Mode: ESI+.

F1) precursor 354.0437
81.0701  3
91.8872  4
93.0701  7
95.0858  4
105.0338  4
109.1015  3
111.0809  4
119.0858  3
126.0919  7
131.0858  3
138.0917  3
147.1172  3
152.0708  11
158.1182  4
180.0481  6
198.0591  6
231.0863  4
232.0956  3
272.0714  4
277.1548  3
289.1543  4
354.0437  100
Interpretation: Small ions: 152.0708 C8H10NO2+, 147.1172 C11H15+, 138.0917 C8H12NO+, 131.0858 C10H11+, 126.0919 C7H12NO+, 119.0858 C9H11+, 111.0809 C7H11O+, 109.1015 C8H13+, 95.0858 C7H11+, 93.0701 C7H9+, 81.0701 C6H9+. RT 3.3 min.

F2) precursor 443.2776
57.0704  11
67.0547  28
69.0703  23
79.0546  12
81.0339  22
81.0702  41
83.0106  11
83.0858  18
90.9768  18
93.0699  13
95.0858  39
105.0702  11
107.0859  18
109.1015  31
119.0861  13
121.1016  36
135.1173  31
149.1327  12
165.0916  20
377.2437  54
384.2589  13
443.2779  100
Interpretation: Ion C25H40NaO5+, likely [M+Na]+ of C25H40O5; structure open. RT 6.9 min.
Peaks:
- 57.0704 C4H9+
- 67.0547 C5H7+
- 69.0703 C5H9+
- 79.0546 C6H7+
- 81.0339 C5H5O+
- 81.0702 C6H9+
- 83.0106 C2H4NaO2+
- 83.0858 C6H11+
- 93.0699 C7H9+
- 95.0858 C7H11+
- 105.0702 C8H9+
- 107.0859 C8H11+
- 109.1015 C8H13+
- 119.0861 C9H11+
- 121.1016 C9H13+
- 135.1173 C10H15+
- 149.1327 C11H17+
- 165.0916 C10H13O2+
- 443.2779 precursor

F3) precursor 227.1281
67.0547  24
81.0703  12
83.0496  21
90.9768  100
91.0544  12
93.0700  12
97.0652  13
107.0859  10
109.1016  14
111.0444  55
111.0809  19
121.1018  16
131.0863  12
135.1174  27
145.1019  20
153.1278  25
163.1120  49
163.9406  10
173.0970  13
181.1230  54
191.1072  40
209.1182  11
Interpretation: Composition C12H19O4+; not identified further. May be an in-source fragment. RT 3.3 min.
Peaks:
- 67.0547 C5H7+
- 81.0703 C6H9+
- 83.0496 C5H7O+
- 91.0544 C7H7+
- 93.0700 C7H9+
- 97.0652 C6H9O+
- 107.0859 C8H11+
- 109.1016 C8H13+
- 111.0444 C6H7O2+
- 111.0809 C7H11O+
- 121.1018 C9H13+
- 131.0863 C10H11+ loss of C2H8O4
- 135.1174 C10H15+ loss of C2H4O4
- 145.1019 C11H13+ loss of CH6O4
- 153.1278 C10H17O+ loss of C2H2O3
- 163.1120 C11H15O+ loss of CH2O2 + H2O
- 173.0970 C12H13O+ loss of 3 H2O
- 181.1230 C11H17O2+ loss of CH2O2
- 191.1072 C12H15O2+ loss of 2 H2O
- 209.1182 C12H17O3+ loss of H2O

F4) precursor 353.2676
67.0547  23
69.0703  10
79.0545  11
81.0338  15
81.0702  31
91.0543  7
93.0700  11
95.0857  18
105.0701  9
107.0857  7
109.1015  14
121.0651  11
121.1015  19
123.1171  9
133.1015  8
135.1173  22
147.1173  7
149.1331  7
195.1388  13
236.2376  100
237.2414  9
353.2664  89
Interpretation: Small ions: 149.1331 C11H17+, 147.1173 C11H15+, 135.1173 C10H15+, 133.1015 C10H13+, 123.1171 C9H15+, 121.1015 C9H13+, 121.0651 C8H9O+, 109.1015 C8H13+, 107.0857 C8H11+, 105.0701 C8H9+, 95.0857 C7H11+, 93.0700 C7H9+, 91.0543 C7H7+, 81.0702 C6H9+, 81.0338 C5H5O+, 79.0545 C6H7+, 69.0703 C5H9+, 67.0547 C5H7+. RT 4.5 min.

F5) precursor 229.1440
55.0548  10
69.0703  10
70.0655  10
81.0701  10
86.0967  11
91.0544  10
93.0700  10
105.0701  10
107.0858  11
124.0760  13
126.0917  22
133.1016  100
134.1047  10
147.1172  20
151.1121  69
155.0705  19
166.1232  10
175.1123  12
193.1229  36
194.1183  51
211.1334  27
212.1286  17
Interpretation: Neutral losses: H2O to 211.1334, 2 H2O to 193.1229, 3 H2O to 175.1123. Small ions: 166.1232 C10H16NO+, 155.0705 C8H11O3+, 151.1121 C10H15O+, 107.0858 C8H11+, 93.0700 C7H9+, 86.0967 C5H12N+, 81.0701 C6H9+, 70.0655 C4H8N+, 69.0703 C5H9+, 55.0548 C4H7+. RT 2.7 min.

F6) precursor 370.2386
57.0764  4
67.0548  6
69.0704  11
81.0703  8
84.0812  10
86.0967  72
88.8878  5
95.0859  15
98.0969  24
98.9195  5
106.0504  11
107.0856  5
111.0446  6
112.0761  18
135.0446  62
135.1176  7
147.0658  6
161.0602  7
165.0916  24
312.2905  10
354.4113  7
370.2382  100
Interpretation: Ion C23H32NO3+, likely [M+H]+ of C23H31NO3; structure open. RT 6.0 min.
Chance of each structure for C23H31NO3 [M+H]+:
- O=C(C=CC=CCCCCCCc1ccc2c(c1)OCO2)N1CCCCC1: 0.45
- something else: 0.55
Peaks:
- 67.0548 C5H7+
- 69.0704 C5H9+
- 81.0703 C6H9+
- 84.0812 C5H10N+
- 86.0967 C5H12N+
- 95.0859 C7H11+
- 98.0969 C6H12N+
- 106.0504 C3H8NO3+
- 107.0856 C8H11+
- 111.0446 C6H7O2+
- 112.0761 C6H10NO+
- 135.0446 C8H7O2+
- 135.1176 C10H15+
- 161.0602 C10H9O2+
- 165.0916 C10H13O2+
- 370.2382 precursor

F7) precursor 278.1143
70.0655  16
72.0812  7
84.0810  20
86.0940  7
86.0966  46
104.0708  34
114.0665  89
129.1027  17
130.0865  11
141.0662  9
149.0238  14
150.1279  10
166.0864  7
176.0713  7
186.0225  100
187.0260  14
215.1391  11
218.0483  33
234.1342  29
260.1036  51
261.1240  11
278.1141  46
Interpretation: Composition C13H16N3O4+; not identified further. RT 1.9 min.
Peaks:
- 70.0655 C4H8N+
- 72.0812 C4H10N+
- 84.0810 C5H10N+
- 86.0966 C5H12N+
- 104.0708 C4H10NO2+
- 114.0665 C4H8N3O+
- 130.0865 C6H12NO2+
- 141.0662 C6H9N2O2+
- 149.0238 C8H5O3+
- 150.1279 C10H16N+
- 166.0864 C9H12NO2+
- 176.0713 C10H10NO2+
- 260.1036 C13H14N3O3+ loss of H2O
- 278.1141 precursor

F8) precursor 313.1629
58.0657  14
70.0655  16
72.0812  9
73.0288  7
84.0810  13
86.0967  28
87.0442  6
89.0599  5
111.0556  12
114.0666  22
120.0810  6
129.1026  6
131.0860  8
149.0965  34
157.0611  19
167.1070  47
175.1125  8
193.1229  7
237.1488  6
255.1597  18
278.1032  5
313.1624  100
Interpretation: Small ions: 149.0965 C10H13O+, 131.0860 C10H11+, 129.1026 C6H13N2O+, 120.0810 C8H10N+, 114.0666 C4H8N3O+, 111.0556 C5H7N2O+, 89.0599 C4H9O2+, 87.0442 C4H7O2+, 86.0967 C5H12N+, 84.0810 C5H10N+, 73.0288 C3H5O2+, 72.0812 C4H10N+, 70.0655 C4H8N+, 58.0657 C3H8N+. Possible markers: 86.0967 (leucine or isoleucine immonium), 84.0810 (lysine or pipecolate immonium), 70.0655 (proline immonium). RT 2.2 min.

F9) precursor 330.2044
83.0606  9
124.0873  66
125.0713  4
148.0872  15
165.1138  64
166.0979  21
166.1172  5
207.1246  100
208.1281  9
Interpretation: Small ions: 166.0979 C8H12N3O+, 165.1138 C8H13N4+, 124.0873 C6H10N3+, 83.0606 C4H7N2+. RT 8.3 min.

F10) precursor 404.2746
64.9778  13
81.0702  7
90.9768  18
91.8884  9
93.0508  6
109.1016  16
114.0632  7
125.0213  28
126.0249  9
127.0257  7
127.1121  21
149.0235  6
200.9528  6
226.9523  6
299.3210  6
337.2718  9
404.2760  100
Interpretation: Small ions: 127.1121 C8H15O+, 109.1016 C8H13+, 81.0702 C6H9+. RT 6.5 min.

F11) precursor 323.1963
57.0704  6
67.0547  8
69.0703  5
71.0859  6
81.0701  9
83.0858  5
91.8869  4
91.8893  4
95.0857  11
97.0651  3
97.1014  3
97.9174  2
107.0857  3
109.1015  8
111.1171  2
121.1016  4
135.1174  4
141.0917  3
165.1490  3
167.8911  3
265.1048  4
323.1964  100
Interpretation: Ion formula probably C17H27N2O4+. The call may need more than this one scan. RT 6.3 min.
Chance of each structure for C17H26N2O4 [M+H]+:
- CCCC(=O)NC(CCCCNCc1ccccc1O)C(=O)O (in silico): 0.12
- something else: 0.88
Peaks:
- 57.0704 C4H9+
- 67.0547 C5H7+
- 69.0703 C5H9+
- 71.0859 C5H11+
- 81.0701 C6H9+
- 83.0858 C6H11+
- 95.0857 C7H11+
- 97.0651 C6H9O+
- 97.1014 C7H13+
- 107.0857 C8H11+
- 109.1015 C8H13+
- 111.1171 C8H15+
- 121.1016 C9H13+
- 135.1174 C10H15+
- 141.0917 C8H13O2+
- 323.1964 precursor

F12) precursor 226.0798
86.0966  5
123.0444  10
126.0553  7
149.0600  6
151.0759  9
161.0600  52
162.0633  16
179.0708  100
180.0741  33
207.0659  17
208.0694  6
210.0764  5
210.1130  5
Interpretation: Ion C11H13O5+, likely [M+H]+ of C11H12O5; structure open. The selected precursor is its M+1 isotope peak. RT 1.7 min.

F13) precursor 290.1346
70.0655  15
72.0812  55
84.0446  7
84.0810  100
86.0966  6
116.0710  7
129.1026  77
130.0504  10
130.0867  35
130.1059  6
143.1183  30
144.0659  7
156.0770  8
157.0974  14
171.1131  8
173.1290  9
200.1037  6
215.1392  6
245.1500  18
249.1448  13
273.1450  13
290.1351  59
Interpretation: Ion formula probably C11H20N3O6+. RT 0.3 min.
Peaks:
- 70.0655 C4H8N+
- 72.0812 C4H10N+
- 84.0446 C4H6NO+
- 84.0810 C5H10N+
- 86.0966 C5H12N+
- 116.0710 C5H10NO2+
- 129.1026 C6H13N2O+
- 130.0504 C5H8NO3+
- 130.0867 C6H12NO2+
- 143.1183 C7H15N2O+
- 144.0659 C6H10NO3+
- 156.0770 C6H10N3O2+
- 157.0974 C7H13N2O2+
- 171.1131 C8H15N2O2+
- 173.1290 C8H17N2O2+
- 200.1037 C8H14N3O3+ loss of C3H6O3
- 215.1392 C10H19N2O3+ loss of CHNO3
- 290.1351 precursor

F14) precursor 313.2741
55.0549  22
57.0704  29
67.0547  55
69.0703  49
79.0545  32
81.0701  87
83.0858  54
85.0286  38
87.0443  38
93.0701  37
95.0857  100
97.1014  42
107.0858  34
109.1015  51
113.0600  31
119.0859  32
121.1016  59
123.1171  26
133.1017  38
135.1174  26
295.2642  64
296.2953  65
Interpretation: Ion C19H37O3+, likely [M+H]+ of C19H36O3; structure open. RT 5.6 min.
Peaks:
- 55.0549 C4H7+
- 57.0704 C4H9+
- 67.0547 C5H7+
- 69.0703 C5H9+
- 79.0545 C6H7+
- 81.0701 C6H9+
- 83.0858 C6H11+
- 85.0286 C4H5O2+
- 87.0443 C4H7O2+
- 93.0701 C7H9+
- 95.0857 C7H11+
- 97.1014 C7H13+
- 107.0858 C8H11+
- 109.1015 C8H13+
- 113.0600 C6H9O2+
- 119.0859 C9H11+
- 121.1016 C9H13+
- 123.1171 C9H15+
- 133.1017 C10H13+
- 135.1174 C10H15+
- 295.2642 C19H35O2+ loss of H2O

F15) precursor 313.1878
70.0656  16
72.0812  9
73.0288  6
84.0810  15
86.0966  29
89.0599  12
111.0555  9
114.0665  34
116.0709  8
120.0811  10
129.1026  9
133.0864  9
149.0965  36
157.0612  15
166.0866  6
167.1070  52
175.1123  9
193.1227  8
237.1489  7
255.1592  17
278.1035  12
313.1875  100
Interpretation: Tentative formulas, best first: C14H25N4O4+ (score 0.65, explains 95%). If right, neutral C14H24N4O4, [M+H]+. Under C14H25N4O4+: peaks explained: 193.1227 C12H17O2+, 175.1123 C12H15O+, 167.1070 C10H15O2+, 166.0866 C9H12NO2+, 157.0612 C6H9N2O3+, 149.0965 C10H13O+, 129.1026 C6H13N2O+, 120.0811 C8H10N+, 114.0665 C4H8N3O+, 111.0555 C5H7N2O+, 86.0966 C5H12N+, 84.0810 C5H10N+, 73.0288 C3H5O2+, 72.0812 C4H10N+, 70.0656 C4H8N+. RT 2.3 min.

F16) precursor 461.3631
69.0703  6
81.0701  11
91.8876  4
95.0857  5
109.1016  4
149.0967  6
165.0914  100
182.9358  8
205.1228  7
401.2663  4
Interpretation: Ion C29H49O4+, likely [M+H]+ of C29H48O4; structure open. RT 6.2 min.
Chance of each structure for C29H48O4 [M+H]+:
- 13'-carboxy-alpha-tocopherol, Cc1c(C)c2c(c(C)c1O)CCC(C)(CCCC(C)CCCC(C)CCCC(C)C(=O)O)O2: 0.33
- something else: 0.67
Peaks:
- 69.0703 C5H9+
- 81.0701 C6H9+
- 95.0857 C7H11+
- 109.1016 C8H13+
- 149.0967 C10H13O+
- 165.0914 C10H13O2+
- 205.1228 C13H17O2+

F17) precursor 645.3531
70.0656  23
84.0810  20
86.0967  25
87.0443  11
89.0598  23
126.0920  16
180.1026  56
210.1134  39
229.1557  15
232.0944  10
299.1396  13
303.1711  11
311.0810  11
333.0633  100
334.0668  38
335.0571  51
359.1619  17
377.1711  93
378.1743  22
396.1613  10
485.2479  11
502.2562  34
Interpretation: Ion formula probably C33H49N4O9+. Another ion of the same compound would help confirm this. RT 3.4 min.
Peaks:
- 70.0656 C4H8N+
- 84.0810 C5H10N+
- 86.0967 C5H12N+
- 87.0443 C4H7O2+
- 126.0920 C7H12NO+
- 180.1026 C10H14NO2+
- 210.1134 C11H16NO3+
- 229.1557 C11H21N2O3+
- 299.1396 C17H19N2O3+
- 303.1711 C17H23N2O3+
- 333.0633 C17H9N4O4+
- 359.1619 C19H23N2O5+
- 377.1711 C19H25N2O6+
- 502.2562 C26H36N3O7+

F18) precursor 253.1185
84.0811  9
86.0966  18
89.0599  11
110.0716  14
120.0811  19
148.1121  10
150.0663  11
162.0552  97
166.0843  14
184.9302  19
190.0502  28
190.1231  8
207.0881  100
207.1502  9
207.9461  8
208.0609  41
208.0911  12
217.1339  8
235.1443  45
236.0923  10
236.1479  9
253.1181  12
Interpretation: Ion C12H17N2O4+, likely [M+NH4]+ of C12H13NO4; structure open. RT 2.0 min.
Peaks:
- 84.0811 C5H10N+
- 86.0966 C5H12N+
- 89.0599 C4H9O2+
- 120.0811 C8H10N+
- 148.1121 C10H14N+
- 162.0552 C9H8NO2+ loss of C3H9NO2
- 190.0502 C10H8NO3+ loss of C2H9NO
- 208.0609 C10H10NO4+ loss of C2H7N
- 236.0923 C12H14NO4+ loss of NH3
- 253.1181 precursor

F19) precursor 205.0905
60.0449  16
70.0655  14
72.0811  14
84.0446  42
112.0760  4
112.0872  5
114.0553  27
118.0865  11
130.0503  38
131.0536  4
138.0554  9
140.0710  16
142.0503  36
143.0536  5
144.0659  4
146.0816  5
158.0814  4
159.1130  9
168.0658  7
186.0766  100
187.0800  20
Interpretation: Ion C8H14NO5+, likely [M+H]+ of C8H13NO5; structure open. The selected precursor is its M+1 isotope peak. RT 0.3 min.

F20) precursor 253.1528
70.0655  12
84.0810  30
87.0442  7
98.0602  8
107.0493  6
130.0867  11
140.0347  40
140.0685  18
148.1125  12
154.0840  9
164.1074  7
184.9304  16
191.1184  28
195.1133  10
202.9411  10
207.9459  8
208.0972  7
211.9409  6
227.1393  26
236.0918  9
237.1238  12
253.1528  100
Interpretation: Ion C11H22N2NaO3+, likely [M+Na]+ of C11H22N2O3; structure open. RT 0.7 min.

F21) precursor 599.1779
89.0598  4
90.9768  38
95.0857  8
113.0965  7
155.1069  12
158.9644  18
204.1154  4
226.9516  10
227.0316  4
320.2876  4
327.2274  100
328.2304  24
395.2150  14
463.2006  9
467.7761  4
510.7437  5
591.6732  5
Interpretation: Small ions: 155.1069 C9H15O2+, 113.0965 C7H13O+, 95.0857 C7H11+. RT 7.0 min.

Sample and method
Sample origin: Homo sapiens
Acquired on: Q Exactive
Preparation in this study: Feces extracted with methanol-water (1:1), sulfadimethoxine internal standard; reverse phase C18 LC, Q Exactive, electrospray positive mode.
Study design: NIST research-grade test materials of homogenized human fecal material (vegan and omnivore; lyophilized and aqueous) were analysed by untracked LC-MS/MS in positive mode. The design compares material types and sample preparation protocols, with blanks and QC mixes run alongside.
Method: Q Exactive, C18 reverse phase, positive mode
Material form: aqueous
Treatment: omnivore diet
Extract: methanol-water (1:1)
Material: feces
Dataset: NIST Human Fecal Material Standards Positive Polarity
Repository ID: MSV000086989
